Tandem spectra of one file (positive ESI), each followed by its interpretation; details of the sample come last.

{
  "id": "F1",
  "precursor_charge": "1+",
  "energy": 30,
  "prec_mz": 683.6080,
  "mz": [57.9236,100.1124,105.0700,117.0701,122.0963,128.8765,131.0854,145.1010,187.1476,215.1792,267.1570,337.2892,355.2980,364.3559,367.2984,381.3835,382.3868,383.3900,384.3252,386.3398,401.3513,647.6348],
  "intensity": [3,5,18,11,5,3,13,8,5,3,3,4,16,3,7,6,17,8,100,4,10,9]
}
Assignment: Formula: undetermined. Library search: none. Retention 22.6 min.

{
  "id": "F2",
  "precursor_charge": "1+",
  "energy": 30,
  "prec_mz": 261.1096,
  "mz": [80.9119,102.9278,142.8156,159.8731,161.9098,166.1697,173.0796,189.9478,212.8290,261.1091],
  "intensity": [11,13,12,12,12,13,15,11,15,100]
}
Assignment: The ion is C13H18NaO4+. This ion alone may not settle the call. Retention 22.6 min.

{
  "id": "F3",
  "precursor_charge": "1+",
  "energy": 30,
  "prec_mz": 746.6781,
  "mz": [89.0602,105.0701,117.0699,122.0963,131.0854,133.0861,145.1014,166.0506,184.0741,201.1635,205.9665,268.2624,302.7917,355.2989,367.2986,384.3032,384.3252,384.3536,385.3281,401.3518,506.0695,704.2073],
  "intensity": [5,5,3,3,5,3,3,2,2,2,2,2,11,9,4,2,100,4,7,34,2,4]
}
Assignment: Formula candidates: C44H93NO5P+ 0.28. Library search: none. Retention 22.6 min.

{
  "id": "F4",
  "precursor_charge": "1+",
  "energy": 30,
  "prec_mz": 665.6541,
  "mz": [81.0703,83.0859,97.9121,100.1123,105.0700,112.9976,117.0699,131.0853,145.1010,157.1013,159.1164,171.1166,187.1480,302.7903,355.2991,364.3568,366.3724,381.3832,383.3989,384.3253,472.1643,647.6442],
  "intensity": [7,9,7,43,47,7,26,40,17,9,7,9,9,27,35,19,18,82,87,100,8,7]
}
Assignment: Likely formula C42H84N2O3 ([M+H]+, ion C42H85N2O3+). The spectrum may be mixed. Retention 22.7 min.

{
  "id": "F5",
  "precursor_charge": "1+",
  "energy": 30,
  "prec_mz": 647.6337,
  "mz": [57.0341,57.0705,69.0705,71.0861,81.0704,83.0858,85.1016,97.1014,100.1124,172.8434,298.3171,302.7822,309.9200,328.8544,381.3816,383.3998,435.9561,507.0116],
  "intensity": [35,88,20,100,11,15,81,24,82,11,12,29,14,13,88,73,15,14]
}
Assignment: Formula: undetermined. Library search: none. Retention 22.7 min.

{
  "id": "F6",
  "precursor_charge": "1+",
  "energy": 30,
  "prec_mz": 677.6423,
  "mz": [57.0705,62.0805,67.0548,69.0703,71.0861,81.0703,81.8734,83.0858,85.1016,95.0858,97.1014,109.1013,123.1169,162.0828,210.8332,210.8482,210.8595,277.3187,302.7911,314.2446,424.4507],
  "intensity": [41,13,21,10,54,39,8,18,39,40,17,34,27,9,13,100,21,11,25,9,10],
  "annotation": ["C4H9+","","C5H7+","C5H9+","C5H11+","C6H9+","","C6H11+","C6H13+","C7H11+","C7H13+","C8H13+","C9H15+","","","","","","","",""]
}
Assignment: The ion is C44H85O4+. Class: Glycerolipids. Retention 22.7 min.

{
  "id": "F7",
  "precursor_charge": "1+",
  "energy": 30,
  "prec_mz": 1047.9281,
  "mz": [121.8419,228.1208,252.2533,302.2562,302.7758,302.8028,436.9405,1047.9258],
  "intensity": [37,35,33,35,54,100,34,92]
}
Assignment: The ion is C67H124NaO6+. This ion alone may not settle the call. Some main peaks are unassigned, so the spectrum may be mixed. Retention 22.7 min.

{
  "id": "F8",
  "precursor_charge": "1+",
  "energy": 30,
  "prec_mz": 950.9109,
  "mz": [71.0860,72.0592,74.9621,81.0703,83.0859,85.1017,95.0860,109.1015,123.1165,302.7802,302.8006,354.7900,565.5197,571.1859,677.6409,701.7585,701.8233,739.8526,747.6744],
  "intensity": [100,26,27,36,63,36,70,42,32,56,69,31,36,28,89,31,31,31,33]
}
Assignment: Tentative composition C60H120NO6+. This scan alone may not settle the call. Retention 22.7 min.

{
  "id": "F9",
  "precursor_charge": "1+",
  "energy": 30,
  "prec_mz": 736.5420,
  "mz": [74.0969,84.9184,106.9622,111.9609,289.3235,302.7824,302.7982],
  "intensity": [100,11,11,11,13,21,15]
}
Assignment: Formula candidates: C46H75NO4P+ 0.09. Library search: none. Retention 22.7 min.

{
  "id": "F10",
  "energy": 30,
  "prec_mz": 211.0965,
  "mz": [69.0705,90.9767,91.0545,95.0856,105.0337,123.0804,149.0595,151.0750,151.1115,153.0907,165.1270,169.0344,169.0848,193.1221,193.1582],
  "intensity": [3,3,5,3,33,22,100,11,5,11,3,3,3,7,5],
  "annotation": ["","","C7H7+","","C7H5O+","C8H11O+ loss of C3H4O3","C9H9O2+ loss of C2H6O2","C9H11O2+ loss of C2H4O2","","C9H13O2+ loss of C2H2O2","","","","",""]
}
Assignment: [M+H]+ of C11H14O4; a weak lead is 2-(2-Hydroxyethoxy)ethyl benzoate, O=C(OCCOCCO)c1ccccc1 or something close to it. Class: Benzene and substituted derivatives. The spectrum may be mixed. Retention 22.7 min.
Chance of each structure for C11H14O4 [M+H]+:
- 2-(2-Hydroxyethoxy)ethyl benzoate, O=C(OCCOCCO)c1ccccc1, p=0.46
- not listed, p=0.54

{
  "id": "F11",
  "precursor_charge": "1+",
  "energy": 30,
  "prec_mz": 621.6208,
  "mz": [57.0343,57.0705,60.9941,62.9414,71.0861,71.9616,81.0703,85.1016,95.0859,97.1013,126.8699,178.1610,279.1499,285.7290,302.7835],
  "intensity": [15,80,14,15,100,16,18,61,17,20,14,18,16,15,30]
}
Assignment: Formula: undetermined. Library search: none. Retention 22.7 min.

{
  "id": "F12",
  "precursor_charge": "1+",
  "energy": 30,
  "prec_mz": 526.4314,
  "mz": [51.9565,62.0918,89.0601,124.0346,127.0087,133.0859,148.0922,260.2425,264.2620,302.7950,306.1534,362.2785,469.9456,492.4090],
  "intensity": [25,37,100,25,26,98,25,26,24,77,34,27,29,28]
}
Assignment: Formula: undetermined. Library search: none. Retention 22.7 min.

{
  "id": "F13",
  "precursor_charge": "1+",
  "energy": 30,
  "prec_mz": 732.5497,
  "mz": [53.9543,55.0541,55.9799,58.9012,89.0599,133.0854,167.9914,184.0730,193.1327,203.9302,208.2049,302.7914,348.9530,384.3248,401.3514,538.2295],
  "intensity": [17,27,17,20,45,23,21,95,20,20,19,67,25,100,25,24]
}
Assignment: Formula: undetermined. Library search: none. The spectrum may be mixed. Retention 22.7 min.

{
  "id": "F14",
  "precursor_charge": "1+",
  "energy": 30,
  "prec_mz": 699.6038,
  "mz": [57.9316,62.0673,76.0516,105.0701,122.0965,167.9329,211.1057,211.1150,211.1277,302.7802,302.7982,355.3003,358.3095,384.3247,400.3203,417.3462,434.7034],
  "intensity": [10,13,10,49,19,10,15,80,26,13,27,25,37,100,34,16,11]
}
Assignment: Formula: undetermined. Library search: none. Retention 22.7 min.

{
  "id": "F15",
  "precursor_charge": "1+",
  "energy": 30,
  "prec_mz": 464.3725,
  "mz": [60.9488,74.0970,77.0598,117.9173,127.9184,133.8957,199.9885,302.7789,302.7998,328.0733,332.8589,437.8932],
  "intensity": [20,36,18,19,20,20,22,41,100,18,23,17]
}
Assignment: Formula: undetermined. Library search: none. Retention 22.7 min.

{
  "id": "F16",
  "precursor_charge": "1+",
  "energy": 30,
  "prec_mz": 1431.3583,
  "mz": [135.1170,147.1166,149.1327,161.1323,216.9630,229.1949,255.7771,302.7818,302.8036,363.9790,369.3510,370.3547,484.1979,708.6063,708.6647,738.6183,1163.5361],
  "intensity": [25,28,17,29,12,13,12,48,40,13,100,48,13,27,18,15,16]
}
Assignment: Formula: undetermined. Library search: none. Retention 22.7 min.

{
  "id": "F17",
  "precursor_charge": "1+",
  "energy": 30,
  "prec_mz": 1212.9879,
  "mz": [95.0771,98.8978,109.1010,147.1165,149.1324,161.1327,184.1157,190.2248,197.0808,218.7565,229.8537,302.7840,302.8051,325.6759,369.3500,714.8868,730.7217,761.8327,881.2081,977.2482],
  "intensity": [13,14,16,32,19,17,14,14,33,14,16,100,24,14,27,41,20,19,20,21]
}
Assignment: Formula: undetermined. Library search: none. Retention 22.7 min.

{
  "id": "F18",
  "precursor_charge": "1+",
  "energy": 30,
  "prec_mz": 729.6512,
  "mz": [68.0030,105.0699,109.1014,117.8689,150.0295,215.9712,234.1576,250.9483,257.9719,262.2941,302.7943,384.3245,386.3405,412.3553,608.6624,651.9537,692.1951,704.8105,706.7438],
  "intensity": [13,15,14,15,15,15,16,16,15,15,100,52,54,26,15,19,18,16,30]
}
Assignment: Formula: undetermined. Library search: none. Retention 22.7 min.

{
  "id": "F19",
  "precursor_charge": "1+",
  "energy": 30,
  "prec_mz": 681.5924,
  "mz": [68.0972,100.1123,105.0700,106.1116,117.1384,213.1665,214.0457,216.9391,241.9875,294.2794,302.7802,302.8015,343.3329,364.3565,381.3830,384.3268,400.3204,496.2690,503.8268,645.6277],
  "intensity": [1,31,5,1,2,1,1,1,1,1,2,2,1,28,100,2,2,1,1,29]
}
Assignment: Formula: undetermined. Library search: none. The spectrum may be mixed. Retention 22.8 min.

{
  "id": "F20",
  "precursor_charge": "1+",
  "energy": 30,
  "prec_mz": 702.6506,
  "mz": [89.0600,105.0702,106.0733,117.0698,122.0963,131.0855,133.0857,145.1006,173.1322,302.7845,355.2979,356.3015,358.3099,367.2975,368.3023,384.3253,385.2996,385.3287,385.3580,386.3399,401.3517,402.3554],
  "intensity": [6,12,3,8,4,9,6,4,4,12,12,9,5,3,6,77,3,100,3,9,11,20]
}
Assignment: Formula: undetermined. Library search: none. The spectrum may be mixed. Retention 22.8 min.

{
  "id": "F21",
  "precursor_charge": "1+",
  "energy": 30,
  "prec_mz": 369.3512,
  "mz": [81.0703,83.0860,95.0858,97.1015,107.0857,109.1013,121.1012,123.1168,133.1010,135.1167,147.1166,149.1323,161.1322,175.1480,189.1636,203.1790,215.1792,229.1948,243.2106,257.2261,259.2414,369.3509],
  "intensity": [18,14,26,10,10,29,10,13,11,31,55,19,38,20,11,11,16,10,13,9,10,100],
  "annotation": ["C6H9+","C6H11+","C7H11+","C7H13+","C8H11+","C8H13+","C9H13+","C9H15+","C10H13+","C10H15+","C11H15+","C11H17+","C12H17+","C13H19+","C14H21+","C15H23+","C16H23+","C17H25+","C18H27+","C19H29+","","precursor"]
}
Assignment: [M+H-H2O]+ of C27H46O; a weak lead is Cholesterol, CC(C)CCCC(C)C1CCC2C3CC=C4CC(O)CCC4(C)C3CCC12C or something close to it. Class: Steroids and steroid derivatives. Retention 22.8 min.
Chance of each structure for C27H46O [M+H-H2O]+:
- Cholesterol, CC(C)CCCC(C)C1CCC2C3CC=C4CC(O)CCC4(C)C3CCC12C, p=0.34
- not listed, p=0.66

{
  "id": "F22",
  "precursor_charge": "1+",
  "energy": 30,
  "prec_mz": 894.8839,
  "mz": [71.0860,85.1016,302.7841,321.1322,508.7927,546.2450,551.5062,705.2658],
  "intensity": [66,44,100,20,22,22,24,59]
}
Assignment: Formula: undetermined. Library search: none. Retention 22.8 min.

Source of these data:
MS platform: Thermo Q Exactive HF-X Orbitrap
Preparation in this study: Cells treated 24 h, MTBE/methanol lipid extraction with SPLASH LIPIDOMIX internal standard; reversed phase C30 LC, Q Exactive HF-X, polarity switching, MS 200-1400 m/z.
This injection: method: data-dependent MS2, positive mode; run type: pooled QC; chromatography: Reversed phase; Thermo Accucore C30 (150 x 2.1mm,2.6um); material: Hep3B Cells
Dataset: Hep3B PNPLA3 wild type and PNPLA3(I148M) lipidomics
